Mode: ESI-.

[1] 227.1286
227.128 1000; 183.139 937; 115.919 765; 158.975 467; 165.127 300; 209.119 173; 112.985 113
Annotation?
The ion is C12H19O4-. A better scan would help confirm this. The spectrum may be mixed. RT = 20.4 min CE 25.

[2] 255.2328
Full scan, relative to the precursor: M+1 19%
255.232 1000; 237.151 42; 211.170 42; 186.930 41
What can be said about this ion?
The ion is C16H31O2-. Possibly formed in the source. RT = 20.4 min CE 25.

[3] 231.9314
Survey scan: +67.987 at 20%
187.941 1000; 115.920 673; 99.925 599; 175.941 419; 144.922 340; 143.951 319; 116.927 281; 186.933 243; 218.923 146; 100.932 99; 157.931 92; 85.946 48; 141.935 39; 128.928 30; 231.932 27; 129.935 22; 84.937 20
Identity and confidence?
Reads as inorganic or metal-containing ion. RT = 20.5 min CE 25.

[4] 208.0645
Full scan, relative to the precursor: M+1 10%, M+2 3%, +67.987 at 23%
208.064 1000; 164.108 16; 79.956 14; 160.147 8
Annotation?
Reads as inorganic or metal-containing ion. A better scan would help confirm this. RT = 20.5 min CE 25.

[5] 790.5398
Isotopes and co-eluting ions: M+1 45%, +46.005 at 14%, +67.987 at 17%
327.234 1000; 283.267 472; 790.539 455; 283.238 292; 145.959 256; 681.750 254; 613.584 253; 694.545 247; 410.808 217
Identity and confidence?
Probably PE 40:6, C45H78NO8P, as [M-H]-. RT = 20.5 min CE 25.

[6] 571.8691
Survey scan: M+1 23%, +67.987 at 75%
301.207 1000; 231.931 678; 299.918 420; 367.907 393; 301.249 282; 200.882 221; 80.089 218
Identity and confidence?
Reads as inorganic or metal-containing ion. A better scan would help confirm this. RT = 20.4 min CE 25.

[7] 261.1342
187.097 1000 (C9H15O4- (loss of C3H6O2)); 125.096 475 (C8H13O-); 261.135 434 (C12H21O6- precursor); 152.047 150; 217.124 148
Which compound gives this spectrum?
Tentative composition C12H21O6-. The spectrum may be mixed. RT = 20.4 min CE 25.

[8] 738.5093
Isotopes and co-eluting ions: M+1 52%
303.234 1000; 738.507 485 (C41H73NO8P- precursor); 255.232 384 (C16H31O2-); 75.041 276; 263.090 241 (C7H20O8P-)
What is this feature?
Probably PE 36:4, C41H74NO8P, as [M-H]-. RT = 20.4 min CE 25.

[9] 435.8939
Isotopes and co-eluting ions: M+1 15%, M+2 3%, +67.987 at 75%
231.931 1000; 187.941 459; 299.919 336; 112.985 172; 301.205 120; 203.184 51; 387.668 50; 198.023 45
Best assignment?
Reads as inorganic or metal-containing ion. RT = 20.4 min CE 25.

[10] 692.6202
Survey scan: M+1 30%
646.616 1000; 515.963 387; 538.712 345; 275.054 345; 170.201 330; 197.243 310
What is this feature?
Tentative composition C43H82NO5-. Much of the strong signal is not assigned to this ion. RT = 20.4 min CE 25.

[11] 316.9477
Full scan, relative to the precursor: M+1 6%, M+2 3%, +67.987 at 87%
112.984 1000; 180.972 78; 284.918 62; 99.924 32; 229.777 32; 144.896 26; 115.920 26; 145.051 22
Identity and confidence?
Reads as inorganic or metal-containing ion. RT = 20.4 min CE 25.

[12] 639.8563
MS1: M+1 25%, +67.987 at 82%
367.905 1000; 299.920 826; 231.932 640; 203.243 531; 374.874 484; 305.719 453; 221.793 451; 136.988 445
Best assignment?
Reads as inorganic or metal-containing ion. RT = 20.5 min CE 25.

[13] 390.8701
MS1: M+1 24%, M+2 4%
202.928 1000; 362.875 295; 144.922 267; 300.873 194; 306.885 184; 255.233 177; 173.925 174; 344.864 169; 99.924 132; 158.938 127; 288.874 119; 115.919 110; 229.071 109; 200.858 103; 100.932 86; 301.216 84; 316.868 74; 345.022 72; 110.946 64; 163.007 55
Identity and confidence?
Reads as inorganic or metal-containing ion. RT = 20.4 min CE 25.

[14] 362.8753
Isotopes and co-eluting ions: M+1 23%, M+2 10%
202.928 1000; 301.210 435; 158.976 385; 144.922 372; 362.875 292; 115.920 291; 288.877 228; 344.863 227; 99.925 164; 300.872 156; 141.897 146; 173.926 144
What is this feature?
Reads as inorganic or metal-containing ion. RT = 20.5 min CE 25.

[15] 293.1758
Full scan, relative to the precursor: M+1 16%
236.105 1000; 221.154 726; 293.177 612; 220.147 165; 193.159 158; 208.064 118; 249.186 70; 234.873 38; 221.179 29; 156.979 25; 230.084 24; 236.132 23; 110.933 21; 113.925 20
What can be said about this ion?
Tentative formulas, best first: C17H25O4- 0.93. Assuming C17H25O4-: peaks explained: 249.186 C16H25O2-, 221.154 C14H21O2-, 193.159 C13H21O-. RT = 20.4 min CE 25.

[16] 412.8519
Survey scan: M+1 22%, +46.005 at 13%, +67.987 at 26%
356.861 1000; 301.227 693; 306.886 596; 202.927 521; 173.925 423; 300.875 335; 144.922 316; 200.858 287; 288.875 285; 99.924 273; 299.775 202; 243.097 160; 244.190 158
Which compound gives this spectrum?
Reads as inorganic or metal-containing ion. RT = 20.5 min CE 25.

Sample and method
Organism or sample type: Mus musculus
Mass spectrometer: Thermo Q Exactive Plus Orbitrap
This injection: time: 3 h NAC; treatment: 24 h fasting then N-acetylcysteine; genotype: wild type; method: negative mode, reversed phase C18; material: liver; chromatography: Reversed phase; ACQUITY UPLC CSH C18 (100 x 2.1mm,1.7um)
Title: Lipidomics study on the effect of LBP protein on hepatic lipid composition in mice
